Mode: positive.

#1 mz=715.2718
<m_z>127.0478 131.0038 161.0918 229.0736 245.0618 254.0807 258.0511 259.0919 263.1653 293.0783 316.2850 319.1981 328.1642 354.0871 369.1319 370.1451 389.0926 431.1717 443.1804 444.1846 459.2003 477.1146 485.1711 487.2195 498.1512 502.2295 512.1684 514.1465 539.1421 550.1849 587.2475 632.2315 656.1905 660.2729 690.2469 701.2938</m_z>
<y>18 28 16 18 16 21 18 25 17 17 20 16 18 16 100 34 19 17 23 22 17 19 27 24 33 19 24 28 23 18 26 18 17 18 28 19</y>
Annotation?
The ion is C38H44NaO12+. A better scan would help confirm this. It comes off at 5.9 min.

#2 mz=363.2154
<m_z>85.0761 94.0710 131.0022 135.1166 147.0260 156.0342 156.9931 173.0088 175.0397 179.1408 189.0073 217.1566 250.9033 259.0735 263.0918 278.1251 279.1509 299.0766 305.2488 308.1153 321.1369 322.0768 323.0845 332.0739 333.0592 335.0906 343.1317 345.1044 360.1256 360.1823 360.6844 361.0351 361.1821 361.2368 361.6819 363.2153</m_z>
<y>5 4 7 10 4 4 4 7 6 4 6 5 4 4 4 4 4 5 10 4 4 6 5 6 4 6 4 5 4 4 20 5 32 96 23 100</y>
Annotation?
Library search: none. No confident formula. Fragments with one fitting formula: 135.1166 C10H15+, 85.0761 C4H9N2+. It comes off at 7.1 min.

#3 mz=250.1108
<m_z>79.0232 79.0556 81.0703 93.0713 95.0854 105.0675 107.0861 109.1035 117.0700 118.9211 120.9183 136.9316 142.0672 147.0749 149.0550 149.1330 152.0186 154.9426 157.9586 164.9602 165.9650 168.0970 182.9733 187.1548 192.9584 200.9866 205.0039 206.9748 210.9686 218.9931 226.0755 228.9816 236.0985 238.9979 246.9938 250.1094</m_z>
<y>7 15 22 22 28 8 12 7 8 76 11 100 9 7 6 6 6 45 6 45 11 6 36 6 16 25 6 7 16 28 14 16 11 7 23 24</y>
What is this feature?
Tentative composition C10H20NO4S+. This spectrum alone may not be enough to confirm it. Some main peaks are unassigned, so the spectrum may be mixed. It comes off at 7.5 min.

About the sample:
Species: Citrus sinensis
Mass spectrometer: maXis 4G
Preparation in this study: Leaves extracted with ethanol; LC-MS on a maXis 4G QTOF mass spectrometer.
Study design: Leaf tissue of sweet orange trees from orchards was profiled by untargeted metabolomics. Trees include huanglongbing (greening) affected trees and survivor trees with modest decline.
Method: maXis 4G LC-MS
Extract: ethanol
Material: leaf
Data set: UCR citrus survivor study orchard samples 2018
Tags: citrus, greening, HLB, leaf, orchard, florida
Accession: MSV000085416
